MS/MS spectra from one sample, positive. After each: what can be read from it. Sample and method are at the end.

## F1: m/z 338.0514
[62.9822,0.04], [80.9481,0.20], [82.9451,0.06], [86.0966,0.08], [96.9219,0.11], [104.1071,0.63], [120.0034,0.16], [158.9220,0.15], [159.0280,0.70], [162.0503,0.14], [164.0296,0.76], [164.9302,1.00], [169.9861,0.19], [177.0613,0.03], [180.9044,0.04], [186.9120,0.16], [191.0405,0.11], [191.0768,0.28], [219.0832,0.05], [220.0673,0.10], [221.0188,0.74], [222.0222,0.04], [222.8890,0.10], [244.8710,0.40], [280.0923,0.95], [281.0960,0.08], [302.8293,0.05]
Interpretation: Small ions: 104.1071 C5H14NO+, 86.0966 C5H12N+. Often a marker: 104.1071 (choline); isomers are possible. RT = 17 s

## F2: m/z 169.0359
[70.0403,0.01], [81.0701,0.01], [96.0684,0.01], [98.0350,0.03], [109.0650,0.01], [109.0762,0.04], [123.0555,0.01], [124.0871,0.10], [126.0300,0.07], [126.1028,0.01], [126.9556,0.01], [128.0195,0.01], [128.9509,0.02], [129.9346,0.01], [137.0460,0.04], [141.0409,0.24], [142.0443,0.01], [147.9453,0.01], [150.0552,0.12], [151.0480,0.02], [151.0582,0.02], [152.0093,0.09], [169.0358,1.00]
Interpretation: Tentatively Uric acid, O=c1[nH]c(=O)c2[nH]c(O)nc2[nH]1 (C5H4N4O3, [M+H]+). Class: Imidazopyrimidines. RT = 19 s.
Chance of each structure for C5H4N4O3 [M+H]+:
- 58% Uric acid, O=c1[nH]c(=O)c2[nH]c(O)nc2[nH]1
- 12% 2,4-dihydro-1H-pyrazolo[4,3-d]pyrimidine-3,5,7-trione, O=c1[nH]c(=O)c2[nH][nH]c(=O)c2[nH]1
- 4% 3-hydroxy-7,9-dihydropurine-2,8-dione, O=c1[nH]c2cnc(=O)n(O)c2[nH]1
- 3% (2,4,6-trioxo-1,3-diazinan-5-yl)cyanamide, N#CNC1C(=O)NC(=O)NC1=O
- 23% not listed
Fragment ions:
- 169.0358 C5H5N4O3+ precursor
- 141.0409 C4H5N4O2+ loss of CO
- 126.0300 C4H4N3O2+ loss of HNCO
- 98.0350 C3H4N3O+ loss of C2HNO2

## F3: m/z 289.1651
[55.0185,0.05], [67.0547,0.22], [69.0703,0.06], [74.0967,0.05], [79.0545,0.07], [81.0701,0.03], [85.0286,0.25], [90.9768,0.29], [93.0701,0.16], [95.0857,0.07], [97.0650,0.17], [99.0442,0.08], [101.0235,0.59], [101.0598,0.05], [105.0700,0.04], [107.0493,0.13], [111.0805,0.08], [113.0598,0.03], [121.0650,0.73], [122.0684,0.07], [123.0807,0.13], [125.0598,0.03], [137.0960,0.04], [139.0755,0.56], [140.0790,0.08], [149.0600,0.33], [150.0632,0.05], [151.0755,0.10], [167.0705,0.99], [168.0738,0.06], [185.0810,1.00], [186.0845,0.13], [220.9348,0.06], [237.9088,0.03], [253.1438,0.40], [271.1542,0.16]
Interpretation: Ion C14H25O6+, likely [M+H]+ of C14H24O6; structure open. RT = 179 s.
Fragment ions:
- 271.1542 C14H23O5+ loss of H2O
- 253.1438 C14H21O4+ loss of 2 H2O
- 185.0810 C9H13O4+
- 151.0755 C9H11O2+
- 149.0600 C9H9O2+
- 139.0755 C8H11O2+
- 123.0807 C8H11O+
- 121.0650 C8H9O+
- 111.0805 C7H11O+
- 107.0493 C7H7O+
- 101.0598 C5H9O2+
- 101.0235 C4H5O3+
- 99.0442 C5H7O2+
- 97.0650 C6H9O+
- 95.0857 C7H11+
- 93.0701 C7H9+
- 85.0286 C4H5O2+
- 79.0545 C6H7+
- 69.0703 C5H9+
- 67.0547 C5H7+
- 55.0185 C3H3O+

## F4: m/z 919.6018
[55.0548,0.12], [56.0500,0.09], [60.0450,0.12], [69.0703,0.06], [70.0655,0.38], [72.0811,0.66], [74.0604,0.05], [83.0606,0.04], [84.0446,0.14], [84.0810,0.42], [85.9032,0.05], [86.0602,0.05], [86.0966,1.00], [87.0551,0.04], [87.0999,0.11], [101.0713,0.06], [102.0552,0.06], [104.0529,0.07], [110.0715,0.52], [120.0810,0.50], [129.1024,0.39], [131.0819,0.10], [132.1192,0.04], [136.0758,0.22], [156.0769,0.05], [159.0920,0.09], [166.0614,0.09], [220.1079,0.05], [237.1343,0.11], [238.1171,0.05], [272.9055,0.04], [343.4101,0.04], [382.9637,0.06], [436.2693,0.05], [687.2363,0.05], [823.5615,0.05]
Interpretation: Small ions: 159.0920 C10H11N2+, 156.0769 C6H10N3O2+, 136.0758 C8H10NO+, 131.0819 C5H11N2O2+, 129.1024 C6H13N2O+, 120.0810 C8H10N+, 110.0715 C5H8N3+, 102.0552 C4H8NO2+, 101.0713 C4H9N2O+, 86.0966 C5H12N+, 86.0602 C4H8NO+, 84.0810 C5H10N+, 84.0446 C4H6NO+, 74.0604 C3H8NO+, 72.0811 C4H10N+, 70.0655 C4H8N+, 69.0703 C5H9+, 60.0450 C2H6NO+, 56.0500 C3H6N+, 55.0548 C4H7+. Often a marker: 136.0758 (tyrosine immonium), 120.0810 (phenylalanine immonium), 110.0715 (histidine immonium); isomers are possible. RT = 228 s

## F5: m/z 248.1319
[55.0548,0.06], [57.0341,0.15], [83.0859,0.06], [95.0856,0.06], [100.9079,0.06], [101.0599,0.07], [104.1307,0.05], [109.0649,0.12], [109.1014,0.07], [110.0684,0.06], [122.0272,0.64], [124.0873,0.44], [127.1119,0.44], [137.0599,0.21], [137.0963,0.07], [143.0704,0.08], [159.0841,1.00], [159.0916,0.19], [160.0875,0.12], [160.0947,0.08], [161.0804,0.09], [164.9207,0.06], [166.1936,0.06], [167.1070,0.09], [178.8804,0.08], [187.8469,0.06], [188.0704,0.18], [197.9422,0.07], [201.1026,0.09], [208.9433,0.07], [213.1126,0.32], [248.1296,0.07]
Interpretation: Ion C11H22NO3S+, likely [M+H]+ of C11H21NO3S; structure open. This scan alone may not settle the call. RT = 165 s.
Fragment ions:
- 248.1296 C11H22NO3S+ precursor
- 167.1070 C10H15O2+ loss of CH7NOS
- 159.0841 C8H15OS+ loss of C3H7NO2
- 143.0704 C7H11O3+
- 137.0963 C9H13O+
- 137.0599 C8H9O2+
- 127.1119 C8H15O+
- 122.0272 C3H8NO2S+
- 109.1014 C8H13+
- 109.0649 C7H9O+
- 101.0599 C5H9O2+
- 95.0856 C7H11+
- 83.0859 C6H11+
- 57.0341 C3H5O+
- 55.0548 C4H7+

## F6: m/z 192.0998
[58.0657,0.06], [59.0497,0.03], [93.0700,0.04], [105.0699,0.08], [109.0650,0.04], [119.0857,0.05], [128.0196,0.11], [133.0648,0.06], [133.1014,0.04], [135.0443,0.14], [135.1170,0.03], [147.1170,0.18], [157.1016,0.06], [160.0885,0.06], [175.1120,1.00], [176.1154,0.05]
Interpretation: Small ions: 58.0657 C3H8N+. RT = 190 s

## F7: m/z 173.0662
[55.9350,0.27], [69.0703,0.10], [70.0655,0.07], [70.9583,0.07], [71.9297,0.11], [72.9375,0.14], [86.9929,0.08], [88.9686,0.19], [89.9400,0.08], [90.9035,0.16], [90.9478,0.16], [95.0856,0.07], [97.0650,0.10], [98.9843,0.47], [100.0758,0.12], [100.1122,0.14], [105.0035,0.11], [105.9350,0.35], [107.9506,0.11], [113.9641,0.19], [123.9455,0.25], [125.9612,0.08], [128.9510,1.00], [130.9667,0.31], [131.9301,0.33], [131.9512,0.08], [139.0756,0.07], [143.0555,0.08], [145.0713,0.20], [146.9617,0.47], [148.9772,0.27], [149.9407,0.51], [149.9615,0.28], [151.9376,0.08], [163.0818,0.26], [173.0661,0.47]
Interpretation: Losses from the precursor: CO to 145.0713, C5H8 to 105.0035. RT = 32 s

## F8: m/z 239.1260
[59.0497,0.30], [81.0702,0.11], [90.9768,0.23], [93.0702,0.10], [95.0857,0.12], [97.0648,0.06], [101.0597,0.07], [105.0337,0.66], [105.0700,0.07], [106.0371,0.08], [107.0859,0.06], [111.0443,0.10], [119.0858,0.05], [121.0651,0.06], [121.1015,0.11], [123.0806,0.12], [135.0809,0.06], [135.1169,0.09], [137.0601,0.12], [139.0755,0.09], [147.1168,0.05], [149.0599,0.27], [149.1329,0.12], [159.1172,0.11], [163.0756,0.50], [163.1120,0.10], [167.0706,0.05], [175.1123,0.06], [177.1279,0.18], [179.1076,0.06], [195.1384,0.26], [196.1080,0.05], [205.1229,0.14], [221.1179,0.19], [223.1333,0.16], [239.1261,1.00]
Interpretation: Small ions: 167.0706 C9H11O3+, 147.1168 C11H15+, 139.0755 C8H11O2+, 135.1169 C10H15+, 123.0806 C8H11O+, 105.0700 C8H9+, 101.0597 C5H9O2+, 97.0648 C6H9O+, 95.0857 C7H11+, 81.0702 C6H9+, 59.0497 C3H7O+. RT = 214 s

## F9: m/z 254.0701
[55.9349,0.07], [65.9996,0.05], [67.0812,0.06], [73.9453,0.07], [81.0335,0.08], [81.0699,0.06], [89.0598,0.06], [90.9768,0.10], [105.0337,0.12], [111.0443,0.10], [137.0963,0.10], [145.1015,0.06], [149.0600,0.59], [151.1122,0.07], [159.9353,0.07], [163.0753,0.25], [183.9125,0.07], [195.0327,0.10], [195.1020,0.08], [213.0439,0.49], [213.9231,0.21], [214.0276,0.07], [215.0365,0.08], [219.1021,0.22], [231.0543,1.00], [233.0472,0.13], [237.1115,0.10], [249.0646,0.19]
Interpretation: Small ions: 137.0963 C9H13O+, 111.0443 C6H7O2+, 89.0598 C4H9O2+, 81.0699 C6H9+, 81.0335 C5H5O+. RT = 152 s

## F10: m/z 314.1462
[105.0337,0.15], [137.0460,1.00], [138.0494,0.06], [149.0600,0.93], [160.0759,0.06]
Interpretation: Candidate ion formulas, none certain: C12H20N5O5+ (score 0.74, explains 81%). The first would be C12H19N5O5 as [M+H]+. If C12H20N5O5+: main product ions: 160.0759 C10H10NO+, 149.0600 C9H9O2+, 137.0460 C5H5N4O+, 105.0337 C7H5O+. RT = 24 s

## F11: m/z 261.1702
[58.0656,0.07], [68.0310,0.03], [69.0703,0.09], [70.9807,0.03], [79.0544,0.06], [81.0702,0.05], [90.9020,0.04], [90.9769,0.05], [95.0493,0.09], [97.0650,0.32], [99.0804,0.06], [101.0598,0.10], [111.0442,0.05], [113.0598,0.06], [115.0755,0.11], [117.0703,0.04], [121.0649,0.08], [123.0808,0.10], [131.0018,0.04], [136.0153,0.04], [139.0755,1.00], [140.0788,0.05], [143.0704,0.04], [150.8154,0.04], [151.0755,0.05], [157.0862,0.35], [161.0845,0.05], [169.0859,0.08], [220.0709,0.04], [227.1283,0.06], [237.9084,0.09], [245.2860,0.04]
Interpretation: Candidate ion formulas, none certain: C13H25O5+ (score 0.63, explains 80%). The first would be C13H24O5 as [M+H]+. If C13H25O5+: fragments: 227.1283 C12H19O4+, 157.0862 C8H13O3+, 143.0704 C7H11O3+, 139.0755 C8H11O2+, 123.0808 C8H11O+, 121.0649 C8H9O+, 115.0755 C6H11O2+, 113.0598 C6H9O2+, 111.0442 C6H7O2+, 101.0598 C5H9O2+, 99.0804 C6H11O+, 97.0650 C6H9O+, 95.0493 C6H7O+, 81.0702 C6H9+, 79.0544 C6H7+, 69.0703 C5H9+. RT = 181 s

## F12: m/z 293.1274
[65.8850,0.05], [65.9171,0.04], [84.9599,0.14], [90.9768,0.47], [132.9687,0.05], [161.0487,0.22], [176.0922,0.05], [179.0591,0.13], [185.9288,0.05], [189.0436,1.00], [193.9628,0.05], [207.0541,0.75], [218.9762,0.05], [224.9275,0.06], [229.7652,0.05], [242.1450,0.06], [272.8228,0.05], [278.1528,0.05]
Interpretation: Probably not a sample metabolite as such: calcium adduct ion, CaC11H25O6+. RT = 30 s

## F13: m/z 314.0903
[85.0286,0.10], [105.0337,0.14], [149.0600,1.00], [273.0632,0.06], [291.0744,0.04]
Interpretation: Small ions: 85.0286 C4H5O2+. Candidate ion formulas, none certain: C12H17N3O5P+ (score 0.12, explains 67%). RT = 214 s

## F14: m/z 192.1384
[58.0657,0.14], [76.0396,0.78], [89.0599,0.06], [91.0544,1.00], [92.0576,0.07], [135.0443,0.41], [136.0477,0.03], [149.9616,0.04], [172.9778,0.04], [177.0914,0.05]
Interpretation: Ion formula probably C12H18NO+. Possibly formed in the source. Much of the strong signal is not assigned to this ion. RT = 128 s

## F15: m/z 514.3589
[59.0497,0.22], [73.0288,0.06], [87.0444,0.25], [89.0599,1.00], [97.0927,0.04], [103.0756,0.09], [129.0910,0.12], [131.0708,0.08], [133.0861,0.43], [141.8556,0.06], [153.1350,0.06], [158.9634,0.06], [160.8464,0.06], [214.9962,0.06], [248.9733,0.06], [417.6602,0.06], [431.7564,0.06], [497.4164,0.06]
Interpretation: Ion C24H52NO10+, likely [M+NH4]+ of C24H48O10; structure open. RT = 229 s.
Fragment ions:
- 133.0861 C6H13O3+
- 131.0708 C6H11O3+
- 129.0910 C7H13O2+
- 103.0756 C5H11O2+
- 89.0599 C4H9O2+
- 87.0444 C4H7O2+
- 73.0288 C3H5O2+
- 59.0497 C3H7O+

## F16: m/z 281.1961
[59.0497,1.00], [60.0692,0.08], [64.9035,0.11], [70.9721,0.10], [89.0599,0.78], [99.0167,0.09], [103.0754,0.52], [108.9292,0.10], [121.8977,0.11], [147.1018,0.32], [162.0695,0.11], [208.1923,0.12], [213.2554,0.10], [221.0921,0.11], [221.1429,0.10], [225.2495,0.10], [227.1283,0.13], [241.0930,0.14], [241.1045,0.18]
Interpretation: Candidate ion formulas, none certain: C13H29O6+ (score 0.60, explains 39%). The first would be C13H28O6 as [M+H]+. If C13H29O6+: fragment formulas: 147.1018 C7H15O3+, 103.0754 C5H11O2+, 89.0599 C4H9O2+, 59.0497 C3H7O+. RT = 149 s

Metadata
Source: Mus musculus
Instrument: Q Exactive
Preparation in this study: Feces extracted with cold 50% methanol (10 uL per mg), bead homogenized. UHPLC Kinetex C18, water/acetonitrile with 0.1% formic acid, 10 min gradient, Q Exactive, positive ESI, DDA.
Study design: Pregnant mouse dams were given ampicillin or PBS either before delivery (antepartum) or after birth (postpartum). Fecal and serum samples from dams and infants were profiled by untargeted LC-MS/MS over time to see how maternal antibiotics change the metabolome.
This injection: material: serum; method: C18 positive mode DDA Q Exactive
Study: Maternal Infant Mouse Antibiotics
